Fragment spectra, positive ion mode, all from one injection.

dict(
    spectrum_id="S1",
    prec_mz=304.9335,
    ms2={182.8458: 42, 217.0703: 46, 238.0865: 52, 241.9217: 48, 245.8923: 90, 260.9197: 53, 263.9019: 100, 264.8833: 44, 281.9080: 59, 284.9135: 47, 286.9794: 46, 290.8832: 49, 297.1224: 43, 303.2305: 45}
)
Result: Reads as inorganic or metal-containing ion. Retention 49.4 min.

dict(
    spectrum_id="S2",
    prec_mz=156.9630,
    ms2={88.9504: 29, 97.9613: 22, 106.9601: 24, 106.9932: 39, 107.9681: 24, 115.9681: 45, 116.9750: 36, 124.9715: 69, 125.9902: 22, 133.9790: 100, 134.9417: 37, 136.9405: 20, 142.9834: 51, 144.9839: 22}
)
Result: Reads as inorganic or metal-containing ion. Retention 49.4 min.

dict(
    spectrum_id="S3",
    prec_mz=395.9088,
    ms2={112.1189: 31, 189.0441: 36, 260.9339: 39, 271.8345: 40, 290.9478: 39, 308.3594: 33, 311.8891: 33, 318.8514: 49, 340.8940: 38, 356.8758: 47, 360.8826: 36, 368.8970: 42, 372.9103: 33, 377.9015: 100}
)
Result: Reads as inorganic or metal-containing ion. Retention 49.4 min.

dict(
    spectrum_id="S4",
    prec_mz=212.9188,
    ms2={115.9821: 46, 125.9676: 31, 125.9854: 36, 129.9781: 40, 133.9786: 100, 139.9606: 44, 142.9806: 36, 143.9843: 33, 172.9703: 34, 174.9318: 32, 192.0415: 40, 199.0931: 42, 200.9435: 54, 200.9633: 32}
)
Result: Reads as inorganic or metal-containing ion. Retention 49.6 min.

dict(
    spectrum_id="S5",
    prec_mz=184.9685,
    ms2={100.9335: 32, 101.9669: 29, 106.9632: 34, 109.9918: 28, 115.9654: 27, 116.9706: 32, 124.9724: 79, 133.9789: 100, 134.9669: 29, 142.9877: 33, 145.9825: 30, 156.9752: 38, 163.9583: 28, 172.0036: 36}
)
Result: Reads as inorganic or metal-containing ion. Retention 49.7 min.

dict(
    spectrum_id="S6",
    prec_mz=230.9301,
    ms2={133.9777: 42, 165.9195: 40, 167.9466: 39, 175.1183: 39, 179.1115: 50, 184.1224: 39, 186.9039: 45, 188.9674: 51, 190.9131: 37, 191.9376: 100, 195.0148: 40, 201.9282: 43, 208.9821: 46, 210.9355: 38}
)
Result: Reads as inorganic or metal-containing ion. Retention 49.8 min.

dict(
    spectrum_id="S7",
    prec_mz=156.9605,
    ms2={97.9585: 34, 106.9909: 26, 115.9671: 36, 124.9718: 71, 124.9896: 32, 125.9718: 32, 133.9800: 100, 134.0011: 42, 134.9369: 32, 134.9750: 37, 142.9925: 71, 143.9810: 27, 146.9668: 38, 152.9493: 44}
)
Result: Reads as inorganic or metal-containing ion. Retention 49.9 min.

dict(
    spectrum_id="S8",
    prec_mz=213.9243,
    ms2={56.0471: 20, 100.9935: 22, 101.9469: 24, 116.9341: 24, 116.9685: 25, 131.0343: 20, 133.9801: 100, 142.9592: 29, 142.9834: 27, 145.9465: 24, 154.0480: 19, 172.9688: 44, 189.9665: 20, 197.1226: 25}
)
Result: Reads as inorganic or metal-containing ion. Retention 50.0 min.

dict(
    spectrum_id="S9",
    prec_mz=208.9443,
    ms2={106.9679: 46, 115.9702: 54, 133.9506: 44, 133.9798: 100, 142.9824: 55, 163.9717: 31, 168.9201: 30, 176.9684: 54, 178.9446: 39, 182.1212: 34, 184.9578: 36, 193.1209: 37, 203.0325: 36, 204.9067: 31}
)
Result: Reads as inorganic or metal-containing ion. Retention 50.0 min.

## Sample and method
Organism or sample type: Mus musculus
Mass spectrometer: maXis
Run details: material: feces
Data set: Autism MIA mouse model 20140808
